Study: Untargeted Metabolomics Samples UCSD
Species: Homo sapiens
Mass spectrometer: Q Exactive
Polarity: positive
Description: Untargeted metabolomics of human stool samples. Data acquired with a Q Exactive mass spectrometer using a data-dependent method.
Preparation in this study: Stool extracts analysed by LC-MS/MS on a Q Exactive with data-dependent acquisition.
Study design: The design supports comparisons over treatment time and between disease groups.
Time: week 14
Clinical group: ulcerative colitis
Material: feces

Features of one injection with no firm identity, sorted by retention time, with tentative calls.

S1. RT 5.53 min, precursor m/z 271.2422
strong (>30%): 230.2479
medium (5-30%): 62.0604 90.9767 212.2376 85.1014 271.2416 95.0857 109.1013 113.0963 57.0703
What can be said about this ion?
Composition C20H31+; not identified further. A better scan would help confirm this. Much of the strong signal is not assigned to this ion.

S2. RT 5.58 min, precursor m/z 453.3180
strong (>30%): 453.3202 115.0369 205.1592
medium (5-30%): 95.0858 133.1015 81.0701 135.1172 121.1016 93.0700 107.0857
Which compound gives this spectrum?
Low-mass fragments fit 135.1172 C10H15+, 133.1015 C10H13+, 121.1016 C9H13+, 107.0857 C8H11+, 95.0858 C7H11+, 93.0700 C7H9+, 81.0701 C6H9+.

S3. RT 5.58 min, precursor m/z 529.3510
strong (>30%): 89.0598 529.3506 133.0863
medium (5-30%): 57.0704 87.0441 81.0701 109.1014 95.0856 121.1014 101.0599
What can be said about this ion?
Best ion formula, uncertain: C30H50NaO6+. This ion alone may not settle the call.
Assigned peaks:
  529.3506 C30H50NaO6+ precursor
  121.1014 C9H13+
  109.1014 C8H13+
  101.0599 C5H9O2+
  95.0856 C7H11+
  87.0441 C4H7O2+
  81.0701 C6H9+
  57.0704 C4H9+

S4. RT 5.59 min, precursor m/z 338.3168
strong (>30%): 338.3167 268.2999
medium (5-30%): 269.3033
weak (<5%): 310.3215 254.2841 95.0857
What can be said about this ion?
Ranked ion formulas (unconfirmed): C20H40N3O+ (score 0.83, explains 73%). The first would be C20H39N3O as [M+H]+. Under C20H40N3O+: fragments: 310.3215 C19H40N3+, 268.2999 C18H38N+, 254.2841 C17H36N+.

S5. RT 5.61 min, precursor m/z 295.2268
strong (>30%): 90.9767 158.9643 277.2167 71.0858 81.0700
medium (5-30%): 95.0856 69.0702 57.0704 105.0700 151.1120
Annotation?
Ion C18H31O3+, likely [M+H]+ of C18H30O3; structure open.
Assigned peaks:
  277.2167 C18H29O2+ (H2O lost)
  151.1120 C10H15O+
  105.0700 C8H9+
  95.0856 C7H11+
  81.0700 C6H9+
  71.0858 C5H11+
  69.0702 C5H9+
  57.0704 C4H9+

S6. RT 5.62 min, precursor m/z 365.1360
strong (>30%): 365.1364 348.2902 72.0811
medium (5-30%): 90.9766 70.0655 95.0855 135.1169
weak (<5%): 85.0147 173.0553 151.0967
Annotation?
Low-mass fragments fit 151.0967 C6H15O4+, 135.1169 C10H15+, 95.0855 C7H11+, 72.0811 C4H10N+, 70.0655 C4H8N+. Commonly read as 70.0655 (proline immonium), though other structures fit.

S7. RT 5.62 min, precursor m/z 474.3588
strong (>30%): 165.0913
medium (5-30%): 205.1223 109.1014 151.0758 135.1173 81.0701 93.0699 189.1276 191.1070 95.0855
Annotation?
Best ion formula, uncertain: C29H48NO4+.
Assigned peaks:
  205.1223 C13H17O2+
  191.1070 C12H15O2+
  189.1276 C13H17O+
  165.0913 C10H13O2+
  151.0758 C9H11O2+
  135.1173 C10H15+
  109.1014 C8H13+
  95.0855 C7H11+
  93.0699 C7H9+
  81.0701 C6H9+

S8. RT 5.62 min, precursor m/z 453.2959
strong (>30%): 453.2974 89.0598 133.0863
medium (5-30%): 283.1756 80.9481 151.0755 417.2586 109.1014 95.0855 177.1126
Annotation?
Low-mass fragments fit 133.0863 C6H13O3+, 109.1014 C8H13+, 95.0855 C7H11+, 89.0598 C4H9O2+. Commonly read as 133.0863 (polyethylene glycol unit), 89.0598 (polyethylene glycol unit), though other structures fit.

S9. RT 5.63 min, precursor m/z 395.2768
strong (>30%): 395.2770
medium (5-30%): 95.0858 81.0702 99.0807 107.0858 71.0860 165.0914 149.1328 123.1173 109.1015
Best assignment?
Low-mass fragments fit 165.0914 C10H13O2+, 149.1328 C11H17+, 123.1173 C9H15+, 109.1015 C8H13+, 107.0858 C8H11+, 99.0807 C6H11O+, 95.0858 C7H11+, 81.0702 C6H9+, 71.0860 C5H11+.

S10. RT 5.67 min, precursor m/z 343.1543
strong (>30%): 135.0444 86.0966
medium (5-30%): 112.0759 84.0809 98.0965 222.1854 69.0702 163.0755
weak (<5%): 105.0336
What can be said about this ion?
Low-mass fragments fit 112.0759 C6H10NO+, 98.0965 C6H12N+, 86.0966 C5H12N+, 84.0809 C5H10N+, 69.0702 C5H9+. Commonly read as 86.0966 (leucine or isoleucine immonium), 84.0809 (lysine or pipecolate immonium), though other structures fit.

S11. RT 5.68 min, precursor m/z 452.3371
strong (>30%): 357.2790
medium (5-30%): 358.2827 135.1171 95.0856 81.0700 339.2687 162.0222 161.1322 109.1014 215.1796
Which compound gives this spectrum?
[M+NH4]+ of C26H42O5; a weak lead is CC(=O)OC1CC2CC(O)CCC2(C)C2CCC3(C)C(C(C)CCC(=O)O)CCC3C12 or something close to it. Class: Steroids and steroid derivatives.
Chance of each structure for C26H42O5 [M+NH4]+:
  0.25 CC(=O)OC1CCC2(C)C(CCC3C2CC(O)C2(C)C(C(C)CCC(=O)O)CCC32)C1
  0.13 CC(=O)OC1CCC2(C)C(C1)CC(O)C1C2CCC2(C)C(C(C)CCC(=O)O)CCC12
  0.13 CC(=O)OC1CC2CC(O)CCC2(C)C2CCC3(C)C(C(C)CCC(=O)O)CCC3C12
  0.07 CC(=O)OC1CC2C(CCC3CC(O)CCC32C)C2CCC(C(C)CCC(=O)O)C12C
  0.42 something else
Assigned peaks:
  357.2790 C24H37O2+ (C2H9NO3 lost)
  339.2687 C24H35O+
  215.1796 C16H23+
  161.1322 C12H17+
  135.1171 C10H15+
  109.1014 C8H13+
  95.0856 C7H11+
  81.0700 C6H9+

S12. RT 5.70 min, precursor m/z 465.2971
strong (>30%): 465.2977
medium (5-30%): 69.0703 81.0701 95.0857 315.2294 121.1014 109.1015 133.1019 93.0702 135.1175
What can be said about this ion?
Low-mass fragments fit 135.1175 C10H15+, 133.1019 C10H13+, 121.1014 C9H13+, 109.1015 C8H13+, 95.0857 C7H11+, 93.0702 C7H9+, 81.0701 C6H9+, 69.0703 C5H9+. Ranked ion formulas (unconfirmed): C23H46O7P+ (score 0.43, explains 90%); C25H41N2O6+ (score 0.16, explains 96%).

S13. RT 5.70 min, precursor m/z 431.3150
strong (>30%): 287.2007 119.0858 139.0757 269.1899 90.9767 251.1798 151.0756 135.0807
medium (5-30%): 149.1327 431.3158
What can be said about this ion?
Likely Ruscogenin, CC1CCC2(OC1)OC1CC3C4CC=C5CC(O)CC(O)C5(C)C4CCC3(C)C1C2C or a close isomer (C27H42O4, [M+H]+).
Chance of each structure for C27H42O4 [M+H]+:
  0.17 Ruscogenin, CC1CCC2(OC1)OC1CC3C4CC=C5CC(O)CC(O)C5(C)C4CCC3(C)C1C2C
  0.15 Yuccagenin, CC1CCC2(OC1)OC1CC3C4CC=C5CC(O)C(O)CC5(C)C4CCC3(C)C1C2C
  0.68 something else
Assigned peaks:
  431.3158 C27H43O4+ precursor
  287.2007 C19H27O2+
  269.1899 C19H25O+
  151.0756 C9H11O2+
  149.1327 C11H17+
  139.0757 C8H11O2+
  135.0807 C9H11O+
  119.0858 C9H11+

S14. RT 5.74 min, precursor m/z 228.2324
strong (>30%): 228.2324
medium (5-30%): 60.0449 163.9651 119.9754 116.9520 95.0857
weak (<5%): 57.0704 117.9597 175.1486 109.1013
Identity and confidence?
Ion C14H30NO+, likely [M+H]+ of C14H29NO; structure open. A better scan would help confirm this.
Chance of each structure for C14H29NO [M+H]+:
  0.39 N-dodecylacetamide, CCCCCCCCCCCCNC(C)=O
  0.61 something else
Assigned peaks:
  228.2324 C14H30NO+ precursor
  109.1013 C8H13+
  95.0857 C7H11+
  60.0449 C2H6NO+
  57.0704 C4H9+

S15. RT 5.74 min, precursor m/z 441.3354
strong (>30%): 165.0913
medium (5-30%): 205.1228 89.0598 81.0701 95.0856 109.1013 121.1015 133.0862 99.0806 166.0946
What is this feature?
Best ion formula, uncertain: C29H45O3+. A better scan would help confirm this.
Chance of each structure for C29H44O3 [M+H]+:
  0.25 13'-hydroxy-alpha-tocotrienol, CC(=CCCC(C)=CCCC(C)=CCCC1(C)CCc2c(C)c(O)c(C)c(C)c2O1)CO
  0.04 Vatiquinone, CC(C)=CCCC(C)=CCCC(C)=CCCC(C)(O)CCC1=C(C)C(=O)C(C)=C(C)C1=O
  0.71 something else
Assigned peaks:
  205.1228 C13H17O2+
  165.0913 C10H13O2+
  121.1015 C9H13+
  109.1013 C8H13+
  99.0806 C6H11O+
  95.0856 C7H11+
  81.0701 C6H9+
